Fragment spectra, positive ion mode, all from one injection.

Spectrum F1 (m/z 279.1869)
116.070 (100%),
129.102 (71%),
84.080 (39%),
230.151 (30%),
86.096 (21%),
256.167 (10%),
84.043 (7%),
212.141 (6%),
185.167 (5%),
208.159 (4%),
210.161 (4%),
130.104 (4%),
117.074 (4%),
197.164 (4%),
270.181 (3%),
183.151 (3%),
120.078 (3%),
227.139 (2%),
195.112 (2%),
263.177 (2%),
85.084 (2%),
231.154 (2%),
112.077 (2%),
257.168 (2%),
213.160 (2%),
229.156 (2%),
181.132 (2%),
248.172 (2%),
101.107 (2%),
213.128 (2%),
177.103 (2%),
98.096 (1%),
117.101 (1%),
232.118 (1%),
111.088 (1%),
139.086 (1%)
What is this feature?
Fragments with one fitting formula: 116.070 C5H10NO2+, 86.096 C5H12N+, 84.080 C5H10N+. Retention time: 133 s.

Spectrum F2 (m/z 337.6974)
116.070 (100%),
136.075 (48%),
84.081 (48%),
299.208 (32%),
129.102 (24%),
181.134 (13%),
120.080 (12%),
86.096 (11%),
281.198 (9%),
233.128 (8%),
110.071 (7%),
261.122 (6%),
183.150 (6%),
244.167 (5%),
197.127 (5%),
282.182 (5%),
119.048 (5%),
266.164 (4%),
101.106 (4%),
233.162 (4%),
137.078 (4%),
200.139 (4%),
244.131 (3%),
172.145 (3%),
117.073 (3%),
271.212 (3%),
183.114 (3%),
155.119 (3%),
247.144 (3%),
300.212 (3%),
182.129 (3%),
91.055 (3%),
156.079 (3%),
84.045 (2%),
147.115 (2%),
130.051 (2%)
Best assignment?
Fragments with one fitting formula: 116.070 C5H10NO2+, 86.096 C5H12N+, 84.081 C5H10N+. Retention time: 138 s.

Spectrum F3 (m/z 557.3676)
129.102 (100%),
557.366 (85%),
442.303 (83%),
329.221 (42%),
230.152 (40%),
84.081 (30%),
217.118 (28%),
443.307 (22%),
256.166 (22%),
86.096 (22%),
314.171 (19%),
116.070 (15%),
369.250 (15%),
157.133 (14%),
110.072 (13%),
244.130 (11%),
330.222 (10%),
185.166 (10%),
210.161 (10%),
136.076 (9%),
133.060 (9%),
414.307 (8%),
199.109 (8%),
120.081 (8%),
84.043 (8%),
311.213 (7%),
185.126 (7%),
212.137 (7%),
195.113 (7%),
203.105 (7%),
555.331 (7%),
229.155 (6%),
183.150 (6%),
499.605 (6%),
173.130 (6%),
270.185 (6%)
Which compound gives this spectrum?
[M+H]+ of C26H48N6O7; a weak lead is CCC(C)C(NC(=O)C(NC(=O)C(CCCCN)NC(=O)C(N)C(C)O)C(C)C)C(=O)N1CCCC1C(=O)O or something close to it. (p = 0.51). Retention time: 134 s.
Annotated peaks: m/z 84.081 C5H10N+; m/z 86.096 C5H12N+; m/z 110.072 C5H8N3+; m/z 116.070 C5H10NO2+; m/z 120.081 C8H10N+; m/z 129.102 C6H13N2O+; m/z 133.060 C4H9N2O3+; m/z 136.076 C8H10NO+; m/z 157.133 C8H17N2O+; m/z 173.130 C13H17+; m/z 183.150 C10H19N2O+; m/z 185.166 C10H21N2O+; m/z 195.113 C10H15N2O2+; m/z 199.109 C9H15N2O3+; m/z 229.155 C11H21N2O3+; m/z 270.185 C18H24NO+; m/z 314.171 C14H24N3O5+; m/z 329.221 C15H29N4O4+; m/z 442.303 C21H40N5O5+; m/z 557.366 precursor

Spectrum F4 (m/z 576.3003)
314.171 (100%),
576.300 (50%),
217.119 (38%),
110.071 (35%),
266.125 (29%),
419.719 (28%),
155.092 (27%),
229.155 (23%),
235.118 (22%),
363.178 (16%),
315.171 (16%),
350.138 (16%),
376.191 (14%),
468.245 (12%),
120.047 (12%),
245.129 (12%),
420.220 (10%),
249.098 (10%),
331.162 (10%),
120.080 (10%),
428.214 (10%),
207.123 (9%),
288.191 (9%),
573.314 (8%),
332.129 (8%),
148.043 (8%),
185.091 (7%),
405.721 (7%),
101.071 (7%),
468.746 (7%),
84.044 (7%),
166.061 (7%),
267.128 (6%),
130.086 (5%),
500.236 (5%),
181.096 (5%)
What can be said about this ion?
Fragments with one fitting formula: 101.071 C4H9N2O+, 84.044 C4H6NO+. Retention time: 130 s.

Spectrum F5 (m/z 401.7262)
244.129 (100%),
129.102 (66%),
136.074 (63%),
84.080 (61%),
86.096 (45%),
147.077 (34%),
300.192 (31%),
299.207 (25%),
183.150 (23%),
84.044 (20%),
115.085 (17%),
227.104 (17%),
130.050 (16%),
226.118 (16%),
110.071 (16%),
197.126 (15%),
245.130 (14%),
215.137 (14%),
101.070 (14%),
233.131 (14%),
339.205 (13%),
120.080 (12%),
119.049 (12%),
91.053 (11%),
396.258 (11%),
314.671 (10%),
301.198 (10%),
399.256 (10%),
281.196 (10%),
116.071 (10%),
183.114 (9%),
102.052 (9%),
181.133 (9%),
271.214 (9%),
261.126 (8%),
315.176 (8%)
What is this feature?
Fragments with one fitting formula: 116.071 C5H10NO2+, 115.085 C5H11N2O+, 101.070 C4H9N2O+, 86.096 C5H12N+, 84.080 C5H10N+. Retention time: 136 s.

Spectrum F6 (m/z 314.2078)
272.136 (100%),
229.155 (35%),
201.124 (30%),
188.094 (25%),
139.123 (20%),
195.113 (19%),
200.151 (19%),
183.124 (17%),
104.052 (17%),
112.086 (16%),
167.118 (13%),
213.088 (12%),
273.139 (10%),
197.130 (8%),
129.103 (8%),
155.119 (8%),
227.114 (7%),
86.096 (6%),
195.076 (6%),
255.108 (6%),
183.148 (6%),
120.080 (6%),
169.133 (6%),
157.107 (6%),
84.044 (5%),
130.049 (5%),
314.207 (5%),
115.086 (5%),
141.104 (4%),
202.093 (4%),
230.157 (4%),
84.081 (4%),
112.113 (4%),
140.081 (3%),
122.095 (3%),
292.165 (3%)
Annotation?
Composition C15H28N3O4+; not identified further. This scan alone may not settle the call. (p = 0.96). Retention time: 139 s.
Annotated peaks: m/z 84.044 C4H6NO+; m/z 86.096 C5H12N+; m/z 112.086 C5H10N3+; m/z 115.086 C5H11N2O+; m/z 120.080 C8H10N+; m/z 129.103 C6H13N2O+; m/z 130.049 C5H8NO3+; m/z 139.123 C8H15N2+; m/z 141.104 C7H13N2O+; m/z 155.119 C8H15N2O+; m/z 167.118 C9H15N2O+; m/z 169.133 C9H17N2O+; m/z 183.148 C10H19N2O+; m/z 195.113 C10H15N2O2+; m/z 197.130 C10H17N2O2+; m/z 201.124 C9H17N2O3+; m/z 213.088 C9H13N2O4+; m/z 229.155 C11H21N2O3+ (loss of C4H7NO); m/z 314.207 precursor

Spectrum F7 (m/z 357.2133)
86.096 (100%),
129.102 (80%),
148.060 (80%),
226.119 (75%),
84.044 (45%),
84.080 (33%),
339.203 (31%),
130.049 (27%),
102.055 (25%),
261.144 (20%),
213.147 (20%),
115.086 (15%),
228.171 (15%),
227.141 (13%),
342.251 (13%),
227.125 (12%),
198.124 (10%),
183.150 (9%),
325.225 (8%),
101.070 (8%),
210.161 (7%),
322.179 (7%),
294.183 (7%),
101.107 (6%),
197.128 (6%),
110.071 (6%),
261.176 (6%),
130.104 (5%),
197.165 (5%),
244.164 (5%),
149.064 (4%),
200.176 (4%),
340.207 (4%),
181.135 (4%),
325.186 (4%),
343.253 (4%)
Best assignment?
Ion C16H29N4O5+, likely [M+H]+ of C16H28N4O5; structure open. (p = 0.87). Retention time: 138 s.
Annotated peaks: m/z 84.044 C4H6NO+; m/z 84.080 C5H10N+; m/z 86.096 C5H12N+; m/z 101.070 C4H9N2O+; m/z 101.107 C5H13N2+; m/z 102.055 C4H8NO2+; m/z 110.071 C5H8N3+; m/z 115.086 C5H11N2O+; m/z 129.102 C6H13N2O+; m/z 130.049 C5H8NO3+; m/z 148.060 C5H10NO4+; m/z 183.150 C10H19N2O+; m/z 197.128 C10H17N2O2+; m/z 197.165 C11H21N2O+; m/z 198.124 C9H16N3O2+; m/z 200.176 C10H22N3O+; m/z 210.161 C11H20N3O+; m/z 226.119 C10H16N3O3+; m/z 228.171 C11H22N3O2+; m/z 244.164 C11H22N3O3+; m/z 261.144 C11H21N2O5+ (loss of C5H8N2); m/z 294.183 C15H24N3O3+ (loss of CH5NO2); m/z 325.186 C15H25N4O4+ (loss of CH4O); m/z 339.203 C16H27N4O4+ (loss of H2O)

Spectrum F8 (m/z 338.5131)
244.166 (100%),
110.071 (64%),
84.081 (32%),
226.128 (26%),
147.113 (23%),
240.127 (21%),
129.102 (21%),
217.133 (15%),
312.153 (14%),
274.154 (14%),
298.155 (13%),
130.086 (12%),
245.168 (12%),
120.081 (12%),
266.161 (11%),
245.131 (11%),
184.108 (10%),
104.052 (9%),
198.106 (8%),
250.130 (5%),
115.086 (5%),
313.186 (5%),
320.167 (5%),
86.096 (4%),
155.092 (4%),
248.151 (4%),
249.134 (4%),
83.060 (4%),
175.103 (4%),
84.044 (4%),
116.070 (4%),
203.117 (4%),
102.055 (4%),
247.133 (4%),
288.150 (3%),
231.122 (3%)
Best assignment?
Fragments with one fitting formula: 120.081 C8H10N+, 84.081 C5H10N+. Retention time: 132 s.

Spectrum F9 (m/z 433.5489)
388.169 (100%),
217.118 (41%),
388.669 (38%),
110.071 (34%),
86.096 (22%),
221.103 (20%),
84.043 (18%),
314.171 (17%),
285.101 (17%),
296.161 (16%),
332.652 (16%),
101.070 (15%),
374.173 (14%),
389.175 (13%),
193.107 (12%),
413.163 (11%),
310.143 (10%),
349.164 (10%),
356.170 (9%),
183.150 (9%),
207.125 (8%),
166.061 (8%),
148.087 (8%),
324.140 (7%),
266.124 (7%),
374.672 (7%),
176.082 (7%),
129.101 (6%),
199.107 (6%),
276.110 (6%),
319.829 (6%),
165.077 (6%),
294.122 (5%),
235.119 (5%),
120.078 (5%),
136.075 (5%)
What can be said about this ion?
Fragments with one fitting formula: 101.070 C4H9N2O+, 86.096 C5H12N+. Retention time: 133 s.

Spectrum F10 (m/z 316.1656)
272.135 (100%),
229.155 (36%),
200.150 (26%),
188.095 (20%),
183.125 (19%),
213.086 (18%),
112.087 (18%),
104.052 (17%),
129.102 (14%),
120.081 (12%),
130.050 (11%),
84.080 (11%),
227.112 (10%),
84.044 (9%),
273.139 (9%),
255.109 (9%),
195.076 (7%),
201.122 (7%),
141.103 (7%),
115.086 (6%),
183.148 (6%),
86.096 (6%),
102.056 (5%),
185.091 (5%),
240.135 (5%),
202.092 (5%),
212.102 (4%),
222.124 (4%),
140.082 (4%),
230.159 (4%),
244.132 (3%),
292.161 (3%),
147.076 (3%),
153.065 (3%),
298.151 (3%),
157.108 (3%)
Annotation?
Ion formula probably C17H22N3O3+. This ion alone may not settle the call. Retention time: 140 s.

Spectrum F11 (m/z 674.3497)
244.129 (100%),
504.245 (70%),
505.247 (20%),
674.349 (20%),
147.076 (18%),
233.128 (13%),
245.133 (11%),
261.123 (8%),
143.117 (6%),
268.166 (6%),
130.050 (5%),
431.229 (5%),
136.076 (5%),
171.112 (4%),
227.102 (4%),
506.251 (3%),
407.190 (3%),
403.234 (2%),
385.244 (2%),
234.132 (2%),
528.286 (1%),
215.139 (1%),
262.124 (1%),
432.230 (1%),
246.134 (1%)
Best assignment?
[M+H]+ of C32H47N7O9; a weak lead is CC(N)C(=O)NC(C(=O)N1CCCC1C(=O)NC(Cc1ccc(O)cc1)C(=O)N1CCCC1C(=O)NC(CCC(N)=O)C(=O)O)C(C)C or something close to it. (p = 0.51). Retention time: 141 s.
Candidates for C32H47N7O9 [M+H]+, with the chance of each: CC(N)C(=O)NC(C(=O)N1CCCC1C(=O)NC(Cc1ccc(O)cc1)C(=O)N1CCCC1C(=O)NC(CCC(N)=O)C(=O)O)C(C)C, p=0.51; not listed, p=0.49
Annotated peaks: m/z 130.050 C5H8NO3+; m/z 136.076 C8H10NO+; m/z 143.117 C7H15N2O+; m/z 147.076 C5H11N2O3+; m/z 171.112 C8H15N2O2+; m/z 233.128 C13H17N2O2+; m/z 261.123 C14H17N2O3+; m/z 268.166 C13H22N3O3+; m/z 674.349 precursor

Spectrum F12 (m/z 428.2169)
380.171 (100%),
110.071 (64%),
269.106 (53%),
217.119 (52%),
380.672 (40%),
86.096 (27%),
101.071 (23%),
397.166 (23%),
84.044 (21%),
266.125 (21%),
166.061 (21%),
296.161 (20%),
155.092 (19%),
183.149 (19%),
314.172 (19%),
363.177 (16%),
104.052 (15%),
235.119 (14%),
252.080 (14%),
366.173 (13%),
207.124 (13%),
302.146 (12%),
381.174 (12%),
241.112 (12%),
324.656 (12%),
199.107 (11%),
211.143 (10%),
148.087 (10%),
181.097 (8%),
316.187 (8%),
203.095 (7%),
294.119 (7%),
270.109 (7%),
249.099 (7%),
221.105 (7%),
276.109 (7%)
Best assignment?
Fragments with one fitting formula: 101.071 C4H9N2O+, 86.096 C5H12N+. Formula candidates: C23H30N3O5+ (score 0.18, explains 87%). Retention time: 136 s.

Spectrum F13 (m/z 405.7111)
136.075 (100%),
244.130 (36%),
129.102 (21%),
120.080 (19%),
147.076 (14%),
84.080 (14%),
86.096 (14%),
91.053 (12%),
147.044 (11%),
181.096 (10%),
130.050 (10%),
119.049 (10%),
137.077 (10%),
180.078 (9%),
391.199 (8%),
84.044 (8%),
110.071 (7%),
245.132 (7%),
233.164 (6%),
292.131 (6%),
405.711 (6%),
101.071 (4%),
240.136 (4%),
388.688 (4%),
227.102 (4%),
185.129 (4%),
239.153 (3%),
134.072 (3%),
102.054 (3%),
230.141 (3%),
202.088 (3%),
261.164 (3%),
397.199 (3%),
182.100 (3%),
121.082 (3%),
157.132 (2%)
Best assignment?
Fragments with one fitting formula: 86.096 C5H12N+, 84.080 C5H10N+. Retention time: 135 s.

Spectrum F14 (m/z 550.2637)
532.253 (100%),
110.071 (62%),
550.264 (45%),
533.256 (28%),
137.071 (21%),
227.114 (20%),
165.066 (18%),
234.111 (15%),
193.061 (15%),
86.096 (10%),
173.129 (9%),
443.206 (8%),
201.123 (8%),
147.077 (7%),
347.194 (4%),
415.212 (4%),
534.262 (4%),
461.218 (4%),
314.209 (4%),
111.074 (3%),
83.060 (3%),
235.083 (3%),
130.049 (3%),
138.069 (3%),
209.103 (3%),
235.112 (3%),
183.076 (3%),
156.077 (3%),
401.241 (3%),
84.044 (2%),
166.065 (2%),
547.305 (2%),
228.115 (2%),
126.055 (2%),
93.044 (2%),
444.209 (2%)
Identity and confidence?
Neutral losses: H2O to 532.253. Fragments with one fitting formula: 86.096 C5H12N+. Retention time: 134 s.

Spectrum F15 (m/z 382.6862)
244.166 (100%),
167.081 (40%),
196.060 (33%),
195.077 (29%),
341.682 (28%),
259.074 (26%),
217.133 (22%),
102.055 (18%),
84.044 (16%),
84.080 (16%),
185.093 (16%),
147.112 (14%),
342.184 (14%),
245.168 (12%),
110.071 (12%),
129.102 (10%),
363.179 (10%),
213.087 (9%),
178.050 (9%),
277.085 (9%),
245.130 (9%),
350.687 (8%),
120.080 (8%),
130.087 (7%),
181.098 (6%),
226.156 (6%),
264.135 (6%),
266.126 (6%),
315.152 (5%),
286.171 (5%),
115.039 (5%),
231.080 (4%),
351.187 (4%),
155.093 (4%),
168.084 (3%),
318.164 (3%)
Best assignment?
Fragments with one fitting formula: 102.055 C4H8NO2+, 84.080 C5H10N+. Retention time: 132 s.

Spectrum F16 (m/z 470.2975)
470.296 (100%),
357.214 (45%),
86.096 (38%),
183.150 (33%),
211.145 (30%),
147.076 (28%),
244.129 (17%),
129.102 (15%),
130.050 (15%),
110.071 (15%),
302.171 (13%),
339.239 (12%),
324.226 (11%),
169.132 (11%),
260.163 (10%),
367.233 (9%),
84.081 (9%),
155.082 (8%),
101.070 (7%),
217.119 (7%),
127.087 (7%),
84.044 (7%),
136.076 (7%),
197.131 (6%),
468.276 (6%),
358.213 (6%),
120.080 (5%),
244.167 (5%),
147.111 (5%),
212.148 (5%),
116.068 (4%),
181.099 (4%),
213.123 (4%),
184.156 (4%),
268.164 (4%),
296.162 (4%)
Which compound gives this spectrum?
Ion C22H40N5O6+, likely [M+H]+ of C22H39N5O6; structure open. (p = 0.79). Retention time: 138 s.
Annotated peaks: m/z 84.044 C4H6NO+; m/z 84.081 C5H10N+; m/z 86.096 C5H12N+; m/z 101.070 C4H9N2O+; m/z 110.071 C5H8N3+; m/z 120.080 C8H10N+; m/z 127.087 C6H11N2O+; m/z 129.102 C6H13N2O+; m/z 130.050 C5H8NO3+; m/z 136.076 C8H10NO+; m/z 147.076 C5H11N2O3+; m/z 155.082 C7H11N2O2+; m/z 169.132 C9H17N2O+; m/z 181.099 C14H13+; m/z 183.150 C10H19N2O+; m/z 197.131 C15H17+; m/z 211.145 C11H19N2O2+; m/z 213.123 C10H17N2O3+; m/z 217.119 C9H17N2O4+; m/z 244.129 C10H18N3O4+; m/z 260.163 C16H22NO2+; m/z 302.171 C13H24N3O5+; m/z 339.239 C17H31N4O3+; m/z 358.213 C20H28N3O3+; m/z 367.233 C18H31N4O4+; m/z 470.296 precursor

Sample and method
Organism listed for the study: Escherichia coli
Mass spectrometer: maXis 4G
Preparation in this study: Culture supernatants from TSB overnight cultures at 37 C, solid-phase extraction (Oasis HLB, methanol elution); reverse-phase C18 UHPLC, positive-mode qTOF MS/MS (Bruker), 13 min gradient.
Medium: tryptic soy broth
Material: culture supernatant
Extract: solid-phase extraction, methanol eluate
Project: AMG Bloom Attack
Tags: bacteria, cultures, bloom
